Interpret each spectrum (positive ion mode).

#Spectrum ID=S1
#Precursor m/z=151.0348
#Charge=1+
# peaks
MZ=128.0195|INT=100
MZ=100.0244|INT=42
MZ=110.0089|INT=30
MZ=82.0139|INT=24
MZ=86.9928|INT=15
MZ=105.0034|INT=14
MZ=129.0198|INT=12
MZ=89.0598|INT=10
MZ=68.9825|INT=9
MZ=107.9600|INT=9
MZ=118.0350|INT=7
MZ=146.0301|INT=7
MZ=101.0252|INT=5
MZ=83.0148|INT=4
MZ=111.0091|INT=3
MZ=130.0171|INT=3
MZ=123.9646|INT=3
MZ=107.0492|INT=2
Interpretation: Probably not a sample metabolite as such: magnesium adduct ion, MgC5H7N2O2+. Elutes at 1.4 min.

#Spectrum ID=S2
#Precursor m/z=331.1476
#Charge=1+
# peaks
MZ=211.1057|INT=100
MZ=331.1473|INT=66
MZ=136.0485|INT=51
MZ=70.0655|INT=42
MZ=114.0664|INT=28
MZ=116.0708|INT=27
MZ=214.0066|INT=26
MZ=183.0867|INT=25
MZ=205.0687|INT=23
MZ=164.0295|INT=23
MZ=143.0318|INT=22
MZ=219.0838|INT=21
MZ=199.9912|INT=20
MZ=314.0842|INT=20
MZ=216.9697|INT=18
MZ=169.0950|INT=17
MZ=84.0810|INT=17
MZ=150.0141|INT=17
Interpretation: Ion C12H24N2NaO7+, likely [M+Na]+ of C12H24N2O7; structure open. Another ion of the same compound would help confirm this. Elutes at 0.3 min.
Peak assignments: 70.0655 = C4H8N+; 84.0810 = C5H10N+; 116.0708 = C5H10NO2+; 143.0318 = C4H8NaO4+ loss of C8H16N2O3; 169.0950 = C6H14N2NaO2+ loss of C6H10O5; 183.0867 = C6H15O6+ loss of C6H9N2NaO; 205.0687 = C6H14NaO6+ loss of C6H10N2O; 211.1057 = C8H16N2NaO3+ loss of C4H8O4; 219.0838 = C7H16NaO6+ loss of C5H8N2O; 331.1473 = C12H24N2NaO7+ precursor

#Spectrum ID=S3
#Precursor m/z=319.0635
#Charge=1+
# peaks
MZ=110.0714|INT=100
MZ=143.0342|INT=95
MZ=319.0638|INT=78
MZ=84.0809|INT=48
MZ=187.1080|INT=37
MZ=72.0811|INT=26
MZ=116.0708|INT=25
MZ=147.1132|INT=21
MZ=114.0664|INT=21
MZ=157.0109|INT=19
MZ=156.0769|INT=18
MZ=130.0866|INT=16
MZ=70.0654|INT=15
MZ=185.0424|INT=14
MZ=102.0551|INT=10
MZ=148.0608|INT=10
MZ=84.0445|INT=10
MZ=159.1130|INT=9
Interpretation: Neutral losses: C6H10O5 to 157.0109. By mass alone: 156.0769 C6H10N3O2+, 148.0608 C5H10NO4+, 143.0342 C6H7O4+, 116.0708 C5H10NO2+, 114.0664 C4H8N3O+, 110.0714 C5H8N3+, 102.0551 C4H8NO2+, 84.0809 C5H10N+, 84.0445 C4H6NO+, 72.0811 C4H10N+, 70.0654 C4H8N+. Often a marker: 110.0714 (histidine immonium), 84.0809 (lysine or pipecolate immonium); isomers are possible. Formula candidates: C8H11N6O8+ 0.24. Elutes at 0.3 min.

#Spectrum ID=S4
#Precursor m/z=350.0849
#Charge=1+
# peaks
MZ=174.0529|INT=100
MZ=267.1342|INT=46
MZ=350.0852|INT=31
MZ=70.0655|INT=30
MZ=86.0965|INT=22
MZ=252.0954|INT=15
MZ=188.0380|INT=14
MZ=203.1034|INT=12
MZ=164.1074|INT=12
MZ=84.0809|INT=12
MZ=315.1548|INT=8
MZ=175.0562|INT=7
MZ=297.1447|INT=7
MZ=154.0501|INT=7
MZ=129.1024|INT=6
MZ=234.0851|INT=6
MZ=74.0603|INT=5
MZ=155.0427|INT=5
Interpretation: [M+Na]+ of C14H17NO8; a weak lead is Acetaminophen glucuronide, CC(=O)Nc1ccc(OC2OC(C(=O)O)C(O)C(O)C2O)cc1 or something close to it. Elutes at 0.5 min.
Peak assignments: 70.0655 = C4H8N+; 74.0603 = C3H8NO+; 84.0809 = C5H10N+; 86.0965 = C5H12N+; 154.0501 = C7H8NO3+ loss of C7H9NaO5; 164.1074 = C10H14NO+ loss of C4H3NaO7; 174.0529 = C8H9NNaO2+ loss of C6H8O6; 350.0852 = C14H17NNaO8+ precursor
Structure candidates for C14H17NO8 [M+Na]+, most likely first: Acetaminophen glucuronide, CC(=O)Nc1ccc(OC2OC(C(=O)O)C(O)C(O)C2O)cc1, p=0.55; CC(=O)Nc1ccccc1OC1OC(C(=O)O)C(O)C(O)C1O, p=0.12; CC(=O)Nc1cccc(OC2OC(C(=O)O)C(O)C(O)C2O)c1 (in silico), p=0.03; none of these, p=0.30

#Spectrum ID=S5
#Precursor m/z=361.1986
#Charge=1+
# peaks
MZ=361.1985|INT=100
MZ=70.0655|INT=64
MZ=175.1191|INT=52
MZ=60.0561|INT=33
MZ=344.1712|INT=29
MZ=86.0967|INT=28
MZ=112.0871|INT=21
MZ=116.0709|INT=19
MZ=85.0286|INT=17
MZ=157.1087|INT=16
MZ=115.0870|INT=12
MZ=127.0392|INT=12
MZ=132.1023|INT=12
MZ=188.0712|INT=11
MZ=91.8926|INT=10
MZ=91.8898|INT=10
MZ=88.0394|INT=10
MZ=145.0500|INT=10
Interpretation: Neutral losses: NH3 to 344.1712. Formula candidates: C17H25N6O3+ 0.67. Top candidate: [M+H]+ of C17H24N6O3. Assuming C17H25N6O3+: peaks explained: 344.1712 C17H22N5O3+, 188.0712 C11H10NO2+, 175.1191 C6H15N4O2+, 157.1087 C6H13N4O+, 132.1023 C6H14NO2+, 127.0392 C6H7O3+, 116.0709 C5H10NO2+, 115.0870 C5H11N2O+, 112.0871 C5H10N3+, 88.0394 C3H6NO2+, 86.0967 C5H12N+, 85.0286 C4H5O2+, 70.0655 C4H8N+. Elutes at 0.8 min.

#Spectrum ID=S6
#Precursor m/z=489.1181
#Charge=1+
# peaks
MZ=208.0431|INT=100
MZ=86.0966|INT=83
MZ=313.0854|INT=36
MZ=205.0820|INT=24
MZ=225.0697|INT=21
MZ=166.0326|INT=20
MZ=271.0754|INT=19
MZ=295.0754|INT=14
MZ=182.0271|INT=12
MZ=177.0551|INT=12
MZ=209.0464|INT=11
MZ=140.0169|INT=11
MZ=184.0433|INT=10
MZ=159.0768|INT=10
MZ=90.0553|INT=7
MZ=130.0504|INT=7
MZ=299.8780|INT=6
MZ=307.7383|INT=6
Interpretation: Ion C19H25N2O11S+, likely [M+H]+ of C19H24N2O11S; structure open. Class: Carboxylic acids and derivatives. A better scan would help confirm this. Elutes at 0.8 min.
Peak assignments: 86.0966 = C5H12N+; 90.0553 = C3H8NO2+; 130.0504 = C5H8NO3+; 140.0169 = C6H6NOS+; 159.0768 = C6H11N2O3+; 166.0326 = C8H8NOS+; 177.0551 = C10H9O3+; 182.0271 = C8H8NO2S+; 184.0433 = C8H10NO2S+; 205.0820 = C7H13N2O5+; 208.0431 = C10H10NO2S+; 271.0754 = C11H15N2O4S+; 295.0754 = C13H15N2O4S+ loss of C6H10O7; 313.0854 = C13H17N2O5S+ loss of C6H8O6
Structure candidates for C19H24N2O11S [M+H]+, most likely first: CC(=O)Nc1ccc(O)c(SCC(NC(C)=O)C(=O)OC2OC(C(=O)O)C(O)C(O)C2O)c1 (in silico), p=0.12; CC(=O)Nc1ccc(OC2OC(C(=O)O)C(O)C(O)C2O)c(SCC(NC(C)=O)C(=O)O)c1 (in silico), p=0.08; none of these, p=0.80

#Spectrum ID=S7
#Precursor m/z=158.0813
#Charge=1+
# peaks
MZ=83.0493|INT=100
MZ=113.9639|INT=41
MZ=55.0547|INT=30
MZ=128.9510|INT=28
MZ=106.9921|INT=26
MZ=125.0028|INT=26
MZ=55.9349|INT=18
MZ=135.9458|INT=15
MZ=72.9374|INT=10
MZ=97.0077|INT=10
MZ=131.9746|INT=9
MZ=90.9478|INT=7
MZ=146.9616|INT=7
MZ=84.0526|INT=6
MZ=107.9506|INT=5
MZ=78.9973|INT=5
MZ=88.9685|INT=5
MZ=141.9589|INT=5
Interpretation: Ion formula C7H12NO3+; adduct and structure open. Much of the strong signal is not assigned to this ion. Elutes at 1.0 min.

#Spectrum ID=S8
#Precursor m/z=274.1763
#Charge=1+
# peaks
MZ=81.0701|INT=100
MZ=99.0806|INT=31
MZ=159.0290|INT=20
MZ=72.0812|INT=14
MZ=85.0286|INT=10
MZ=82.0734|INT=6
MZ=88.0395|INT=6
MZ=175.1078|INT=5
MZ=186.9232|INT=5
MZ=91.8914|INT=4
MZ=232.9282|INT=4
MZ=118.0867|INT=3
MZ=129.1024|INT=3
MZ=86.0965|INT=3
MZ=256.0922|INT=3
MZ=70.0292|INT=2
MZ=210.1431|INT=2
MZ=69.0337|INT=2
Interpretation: Ion C12H24N3O4+, likely [M+H]+ of C12H23N3O4; structure open. Elutes at 1.0 min.
Peak assignments: 72.0812 = C4H10N+; 81.0701 = C6H9+ loss of C6H15N3O4; 85.0286 = C4H5O2+ loss of C8H19N3O2; 88.0395 = C3H6NO2+ loss of C9H18N2O2; 99.0806 = C6H11O+ loss of C6H13N3O3; 175.1078 = C7H15N2O3+ loss of C5H9NO
Structure candidates for C12H23N3O4 [M+H]+, most likely first: Val-Gly-Val, CC(C)C(N)C(=O)NCC(=O)NC(C(=O)O)C(C)C, p=0.19; none of these, p=0.81

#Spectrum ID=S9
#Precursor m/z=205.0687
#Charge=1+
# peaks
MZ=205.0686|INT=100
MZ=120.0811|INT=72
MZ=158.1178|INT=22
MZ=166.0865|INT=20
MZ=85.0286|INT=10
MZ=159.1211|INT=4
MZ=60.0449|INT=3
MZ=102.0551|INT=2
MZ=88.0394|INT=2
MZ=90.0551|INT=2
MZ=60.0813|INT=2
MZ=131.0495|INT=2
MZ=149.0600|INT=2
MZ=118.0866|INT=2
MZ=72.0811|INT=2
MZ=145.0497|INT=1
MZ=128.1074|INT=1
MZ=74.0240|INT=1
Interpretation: Unknown. Elutes at 0.5 min.

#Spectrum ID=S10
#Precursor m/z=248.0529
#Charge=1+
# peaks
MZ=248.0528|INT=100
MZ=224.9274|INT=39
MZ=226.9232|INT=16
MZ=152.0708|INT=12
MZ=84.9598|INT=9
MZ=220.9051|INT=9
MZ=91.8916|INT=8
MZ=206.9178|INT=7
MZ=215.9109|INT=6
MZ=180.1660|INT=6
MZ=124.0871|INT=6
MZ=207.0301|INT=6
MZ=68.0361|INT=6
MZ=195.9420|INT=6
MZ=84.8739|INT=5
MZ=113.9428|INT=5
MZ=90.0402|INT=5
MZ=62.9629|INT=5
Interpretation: Reads as inorganic or metal-containing ion. Elutes at 1.3 min.

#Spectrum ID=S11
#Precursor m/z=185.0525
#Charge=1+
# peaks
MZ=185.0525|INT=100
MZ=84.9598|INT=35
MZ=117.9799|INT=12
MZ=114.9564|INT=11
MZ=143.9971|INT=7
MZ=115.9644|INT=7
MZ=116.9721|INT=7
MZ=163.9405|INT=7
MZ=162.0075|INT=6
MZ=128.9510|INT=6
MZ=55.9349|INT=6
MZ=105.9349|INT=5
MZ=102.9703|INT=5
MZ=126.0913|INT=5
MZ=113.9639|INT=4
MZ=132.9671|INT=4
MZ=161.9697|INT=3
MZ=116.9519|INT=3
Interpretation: Not annotated. Elutes at 1.4 min.

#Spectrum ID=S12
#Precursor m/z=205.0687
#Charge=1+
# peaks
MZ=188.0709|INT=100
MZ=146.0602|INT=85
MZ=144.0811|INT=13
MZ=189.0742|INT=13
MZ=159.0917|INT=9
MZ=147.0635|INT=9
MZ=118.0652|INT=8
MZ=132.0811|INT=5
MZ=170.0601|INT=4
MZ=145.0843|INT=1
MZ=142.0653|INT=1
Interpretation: Best ion formula, uncertain: C6H14NaO6+. Much of the strong signal is not assigned to this ion. Elutes at 1.0 min.

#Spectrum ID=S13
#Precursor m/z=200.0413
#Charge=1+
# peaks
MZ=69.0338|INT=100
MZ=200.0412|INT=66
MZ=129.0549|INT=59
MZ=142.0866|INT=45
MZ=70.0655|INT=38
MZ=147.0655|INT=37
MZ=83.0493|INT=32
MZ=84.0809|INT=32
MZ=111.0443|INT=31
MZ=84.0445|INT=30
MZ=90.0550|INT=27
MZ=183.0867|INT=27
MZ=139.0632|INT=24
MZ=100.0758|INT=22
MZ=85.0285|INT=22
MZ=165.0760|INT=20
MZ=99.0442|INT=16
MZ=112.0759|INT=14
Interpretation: By mass alone: 84.0445 C4H6NO+. Often a marker: 84.0445 (glutamate or glutamine fragment); isomers are possible. Elutes at 0.3 min.

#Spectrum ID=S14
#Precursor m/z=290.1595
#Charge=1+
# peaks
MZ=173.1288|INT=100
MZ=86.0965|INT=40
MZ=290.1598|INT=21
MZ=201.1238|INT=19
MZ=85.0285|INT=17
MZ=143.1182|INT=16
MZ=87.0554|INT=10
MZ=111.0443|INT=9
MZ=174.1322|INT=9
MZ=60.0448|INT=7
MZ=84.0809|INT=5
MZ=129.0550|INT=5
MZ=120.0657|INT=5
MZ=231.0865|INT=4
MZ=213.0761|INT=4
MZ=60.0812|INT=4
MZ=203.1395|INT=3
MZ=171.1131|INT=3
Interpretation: Ion C13H24NO6+, likely [M+H]+ of C13H23NO6; structure open. Much of the strong signal is not assigned to this ion. Elutes at 0.6 min.

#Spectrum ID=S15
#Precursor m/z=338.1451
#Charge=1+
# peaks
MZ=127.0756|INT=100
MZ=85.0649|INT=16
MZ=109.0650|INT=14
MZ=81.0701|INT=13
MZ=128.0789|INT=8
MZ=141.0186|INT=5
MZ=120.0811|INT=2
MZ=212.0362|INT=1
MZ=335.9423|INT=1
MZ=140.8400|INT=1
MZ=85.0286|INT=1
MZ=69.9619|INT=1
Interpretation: Ion C13H24NO9+, likely [M+NH4]+ of C13H20O9; structure open. Elutes at 1.5 min.
Peak assignments: 81.0701 = C6H9+; 85.0649 = C5H9O+; 109.0650 = C7H9O+; 127.0756 = C7H11O2+; 141.0186 = C6H5O4+ loss of C7H19NO5

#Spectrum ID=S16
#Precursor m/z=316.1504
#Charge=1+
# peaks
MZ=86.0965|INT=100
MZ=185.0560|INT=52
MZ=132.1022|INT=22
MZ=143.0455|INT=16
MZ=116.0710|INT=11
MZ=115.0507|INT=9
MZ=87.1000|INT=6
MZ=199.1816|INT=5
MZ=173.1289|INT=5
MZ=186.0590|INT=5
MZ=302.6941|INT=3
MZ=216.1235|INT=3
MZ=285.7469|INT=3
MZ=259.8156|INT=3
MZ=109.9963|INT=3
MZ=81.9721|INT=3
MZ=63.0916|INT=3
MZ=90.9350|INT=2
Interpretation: Ion C13H22N3O6+, likely [M+H]+ of C13H21N3O6; structure open. Elutes at 1.7 min.
Peak assignments: 86.0965 = C5H12N+; 115.0507 = C4H7N2O2+; 116.0710 = C5H10NO2+; 132.1022 = C6H14NO2+ loss of C7H8N2O4; 143.0455 = C5H7N2O3+ loss of C8H15NO3; 173.1289 = C8H17N2O2+ loss of C5H5NO4; 185.0560 = C7H9N2O4+ loss of C6H13NO2

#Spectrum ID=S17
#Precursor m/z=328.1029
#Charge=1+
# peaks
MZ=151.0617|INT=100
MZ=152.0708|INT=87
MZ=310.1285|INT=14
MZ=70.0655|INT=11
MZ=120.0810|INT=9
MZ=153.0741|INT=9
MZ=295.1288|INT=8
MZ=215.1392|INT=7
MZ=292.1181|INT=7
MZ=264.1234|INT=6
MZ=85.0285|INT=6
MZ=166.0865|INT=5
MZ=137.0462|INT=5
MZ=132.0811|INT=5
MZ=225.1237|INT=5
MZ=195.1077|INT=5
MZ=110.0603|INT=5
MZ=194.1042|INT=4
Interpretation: Ion formula C14H18NO8+; adduct and structure open. Another ion of the same compound would help confirm this. Elutes at 0.5 min.

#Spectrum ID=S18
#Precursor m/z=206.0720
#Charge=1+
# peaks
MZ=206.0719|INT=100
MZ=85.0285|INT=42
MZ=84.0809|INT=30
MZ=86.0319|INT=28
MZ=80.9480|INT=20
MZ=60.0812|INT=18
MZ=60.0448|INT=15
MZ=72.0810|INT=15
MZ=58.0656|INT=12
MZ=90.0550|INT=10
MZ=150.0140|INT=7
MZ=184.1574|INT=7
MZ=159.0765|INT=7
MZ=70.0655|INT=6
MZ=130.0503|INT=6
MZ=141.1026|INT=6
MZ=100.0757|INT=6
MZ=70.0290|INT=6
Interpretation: By mass alone: 159.0765 C6H11N2O3+, 141.1026 C7H13N2O+, 130.0503 C5H8NO3+. Elutes at 0.3 min.

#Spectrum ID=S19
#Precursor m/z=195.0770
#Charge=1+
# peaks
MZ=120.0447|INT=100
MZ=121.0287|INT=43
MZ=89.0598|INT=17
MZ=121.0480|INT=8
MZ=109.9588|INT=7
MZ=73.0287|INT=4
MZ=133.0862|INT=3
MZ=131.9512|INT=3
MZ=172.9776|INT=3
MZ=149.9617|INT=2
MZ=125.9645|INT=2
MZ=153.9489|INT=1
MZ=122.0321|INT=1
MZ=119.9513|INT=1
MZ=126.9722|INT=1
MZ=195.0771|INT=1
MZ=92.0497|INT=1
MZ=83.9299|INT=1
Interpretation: Tentatively 4-Aminohippuric acid, Nc1ccc(C(=O)NCC(=O)O)cc1 (C9H10N2O3, [M+H]+). Elutes at 0.8 min.
Peak assignments: 73.0287 = C3H5O2+ loss of C6H6N2O; 120.0447 = C7H6NO+ loss of C2H5NO2; 121.0287 = C7H5O2+ loss of C2H6N2O; 195.0771 = C9H11N2O3+ precursor
Structure candidates for C9H10N2O3 [M+H]+, most likely first: 4-Aminohippuric acid, Nc1ccc(C(=O)NCC(=O)O)cc1, p=0.57; none of these, p=0.43

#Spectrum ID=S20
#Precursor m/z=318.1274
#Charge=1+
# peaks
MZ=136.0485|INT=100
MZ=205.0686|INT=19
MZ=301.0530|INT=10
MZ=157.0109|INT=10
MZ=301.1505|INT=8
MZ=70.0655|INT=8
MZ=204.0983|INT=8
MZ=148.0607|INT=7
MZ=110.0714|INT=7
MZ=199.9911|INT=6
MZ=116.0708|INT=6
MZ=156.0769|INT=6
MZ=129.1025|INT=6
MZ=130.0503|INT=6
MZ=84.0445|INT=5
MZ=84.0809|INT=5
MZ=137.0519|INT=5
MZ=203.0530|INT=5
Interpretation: By mass alone: 156.0769 C6H10N3O2+, 148.0607 C5H10NO4+, 130.0503 C5H8NO3+, 129.1025 C6H13N2O+, 116.0708 C5H10NO2+, 110.0714 C5H8N3+, 84.0445 C4H6NO+, 70.0655 C4H8N+. Elutes at 0.3 min.

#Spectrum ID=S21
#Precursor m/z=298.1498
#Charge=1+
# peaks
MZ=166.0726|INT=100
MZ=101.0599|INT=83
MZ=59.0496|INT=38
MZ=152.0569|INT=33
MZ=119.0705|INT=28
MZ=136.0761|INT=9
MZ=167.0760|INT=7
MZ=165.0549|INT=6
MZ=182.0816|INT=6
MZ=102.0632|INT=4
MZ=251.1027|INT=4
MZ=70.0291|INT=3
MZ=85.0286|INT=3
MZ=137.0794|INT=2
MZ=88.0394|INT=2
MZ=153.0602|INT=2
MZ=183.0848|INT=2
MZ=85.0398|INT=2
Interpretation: Best ion formula, uncertain: C11H24NO8+. Another ion of the same compound would help confirm this. Elutes at 0.5 min.
Peak assignments: 59.0496 = C3H7O+; 101.0599 = C5H9O2+ loss of C6H15NO6; 119.0705 = C5H11O3+ loss of C6H13NO5; 136.0761 = C8H10NO+ loss of C3H14O7; 165.0549 = C9H9O3+ loss of C2H15NO5; 182.0816 = C9H12NO3+ loss of C2H12O5

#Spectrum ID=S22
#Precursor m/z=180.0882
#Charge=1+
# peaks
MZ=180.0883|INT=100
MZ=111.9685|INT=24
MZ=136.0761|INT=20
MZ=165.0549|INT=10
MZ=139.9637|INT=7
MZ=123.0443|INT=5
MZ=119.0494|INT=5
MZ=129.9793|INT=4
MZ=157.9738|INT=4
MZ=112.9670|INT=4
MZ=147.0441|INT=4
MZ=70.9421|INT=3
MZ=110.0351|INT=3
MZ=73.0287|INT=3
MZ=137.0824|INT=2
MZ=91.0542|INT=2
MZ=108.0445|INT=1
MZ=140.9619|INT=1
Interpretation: Best ion formula, uncertain: C7H10N5O+. The call may need more than this one scan. Elutes at 0.7 min.

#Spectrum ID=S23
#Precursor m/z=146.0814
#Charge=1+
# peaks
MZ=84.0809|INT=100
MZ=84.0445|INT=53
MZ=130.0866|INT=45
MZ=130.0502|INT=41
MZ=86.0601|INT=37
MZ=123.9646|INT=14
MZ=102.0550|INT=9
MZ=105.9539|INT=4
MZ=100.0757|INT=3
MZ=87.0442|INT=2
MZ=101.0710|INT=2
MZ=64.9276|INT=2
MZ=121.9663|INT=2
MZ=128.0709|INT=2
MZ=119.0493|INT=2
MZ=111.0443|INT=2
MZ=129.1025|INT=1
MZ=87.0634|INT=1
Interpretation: Likely 4-acetamidobutanoate, CC(=O)NCCCC(=O)O (C6H11NO3, [M+H]+). Class: Carboxylic acids and derivatives. Elutes at 0.4 min.
Peak assignments: 84.0445 = C4H6NO+ loss of C2H6O2; 84.0809 = C5H10N+ loss of CH2O3; 86.0601 = C4H8NO+ (piece *CCNC(C)=O); 102.0550 = C4H8NO2+ loss of C2H4O; 130.0502 = C5H8NO3+ loss of CH4
Structure candidates for C6H11NO3 [M+H]+, most likely first: 4-acetamidobutanoate, CC(=O)NCCCC(=O)O, p=0.79; none of these, p=0.21

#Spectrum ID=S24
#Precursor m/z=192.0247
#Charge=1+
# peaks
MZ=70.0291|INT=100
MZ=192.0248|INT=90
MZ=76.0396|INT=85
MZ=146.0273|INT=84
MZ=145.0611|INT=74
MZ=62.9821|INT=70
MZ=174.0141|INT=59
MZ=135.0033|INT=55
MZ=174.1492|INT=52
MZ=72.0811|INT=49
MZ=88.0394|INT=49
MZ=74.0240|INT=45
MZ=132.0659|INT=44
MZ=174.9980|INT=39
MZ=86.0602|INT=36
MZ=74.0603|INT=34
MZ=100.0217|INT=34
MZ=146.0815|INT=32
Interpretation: Neutral losses: NH3 to 174.9980, H2O to 174.0141, C5H7NO3 to 62.9821. Elutes at 0.3 min.

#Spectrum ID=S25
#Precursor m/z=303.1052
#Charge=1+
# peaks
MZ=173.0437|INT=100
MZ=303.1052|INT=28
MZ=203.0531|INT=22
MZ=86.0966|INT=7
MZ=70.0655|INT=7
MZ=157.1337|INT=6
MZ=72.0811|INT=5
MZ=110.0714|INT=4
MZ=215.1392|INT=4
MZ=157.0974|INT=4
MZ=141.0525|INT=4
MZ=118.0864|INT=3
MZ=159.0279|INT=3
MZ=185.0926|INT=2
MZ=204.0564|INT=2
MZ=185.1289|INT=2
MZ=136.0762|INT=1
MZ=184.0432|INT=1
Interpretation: By mass alone: 86.0966 C5H12N+, 72.0811 C4H10N+, 70.0655 C4H8N+. Elutes at 0.5 min.

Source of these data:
Sample origin: Homo sapiens
Mass spectrometer: Q Exactive
Preparation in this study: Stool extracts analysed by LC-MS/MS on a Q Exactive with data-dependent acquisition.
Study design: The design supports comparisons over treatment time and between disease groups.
Time: week 0
Clinical group: Crohn's disease
Material: feces
Study: Untargeted Metabolomics Samples UCSD
Tags: untargeted metabolomics, LCMS
Repository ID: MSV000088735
